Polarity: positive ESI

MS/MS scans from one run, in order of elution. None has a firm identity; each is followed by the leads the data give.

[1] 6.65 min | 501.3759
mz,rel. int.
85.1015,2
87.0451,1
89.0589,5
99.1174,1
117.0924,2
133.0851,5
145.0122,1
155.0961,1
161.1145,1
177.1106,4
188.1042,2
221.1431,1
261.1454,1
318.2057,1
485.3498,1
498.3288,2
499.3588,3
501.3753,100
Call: Ion C26H54NaO7+, likely [M+Na]+ of C26H54O7; structure open.

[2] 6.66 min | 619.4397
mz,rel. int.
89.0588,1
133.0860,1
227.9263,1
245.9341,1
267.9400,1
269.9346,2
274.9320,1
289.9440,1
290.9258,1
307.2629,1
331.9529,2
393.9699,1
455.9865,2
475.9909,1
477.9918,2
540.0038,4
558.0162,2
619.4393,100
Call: Ion formula C31H64NaO10+; adduct and structure open. This ion alone may not settle the call.

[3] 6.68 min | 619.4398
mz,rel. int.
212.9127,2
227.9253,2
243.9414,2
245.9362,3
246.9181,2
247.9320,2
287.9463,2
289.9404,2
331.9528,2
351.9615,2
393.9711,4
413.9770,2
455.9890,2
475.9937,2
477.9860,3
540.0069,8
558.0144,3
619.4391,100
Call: Ion formula C31H64NaO10+; adduct and structure open. This ion alone may not settle the call.

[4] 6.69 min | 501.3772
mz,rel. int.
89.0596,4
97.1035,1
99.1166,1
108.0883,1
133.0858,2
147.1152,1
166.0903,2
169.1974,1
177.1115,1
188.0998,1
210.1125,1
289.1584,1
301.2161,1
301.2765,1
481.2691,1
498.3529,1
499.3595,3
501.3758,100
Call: Tentative composition C26H54NaO7+. This scan alone may not settle the call.

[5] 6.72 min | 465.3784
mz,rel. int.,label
85.0997,29,
87.0450,15,
89.0587,100,
99.1152,11,
113.1308,15,
131.1047,12,
133.0842,43,
155.0996,11,
169.1930,13,
173.1321,13,C13H17+
177.1124,27,
213.2237,12,
221.1358,12,
257.2477,50,C16H33O2+
283.1756,53,C12H27O7+ (C13H26 lost)
315.2867,17,
393.3483,14,
411.3653,16,
Call: Ion C25H53O7+, likely [M+H]+ of C25H52O7; structure open. Likely class: Organooxygen compounds. Confidence 0.83.
Candidates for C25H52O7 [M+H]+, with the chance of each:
  CCCCCCCCCCCCCOCCOCCOCCOCCOCCOCCO: 38%
  CCCCCCCOCCOCCOCCOCCOCCOCCOCCCCCC: 5%
  CCCCCCCCOCCOCCOCCOCCOCCOCCOCCCCC: 4%
  CCCCCCCCC(CCCC)OCCOCCOCCOCCOCCOCCO: 4%
  CCCCCCC(CCCCC)COCCOCCOCCOCCOCCOCCO: 4%
  other: 45%

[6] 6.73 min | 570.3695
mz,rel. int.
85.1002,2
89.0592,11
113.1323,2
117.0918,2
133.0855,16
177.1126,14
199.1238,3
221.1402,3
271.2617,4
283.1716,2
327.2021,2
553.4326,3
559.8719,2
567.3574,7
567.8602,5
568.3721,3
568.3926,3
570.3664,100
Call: By mass alone: 133.0855 C6H13O3+, 113.1323 C8H17+, 89.0592 C4H9O2+.

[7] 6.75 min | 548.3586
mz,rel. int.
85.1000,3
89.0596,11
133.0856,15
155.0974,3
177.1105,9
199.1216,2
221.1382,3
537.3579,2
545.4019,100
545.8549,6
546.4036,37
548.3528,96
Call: By mass alone: 133.0856 C6H13O3+, 89.0596 C4H9O2+.

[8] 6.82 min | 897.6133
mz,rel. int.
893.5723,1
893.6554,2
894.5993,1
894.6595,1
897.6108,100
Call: Tentative composition C44H90NaO16+. This ion alone may not settle the call.
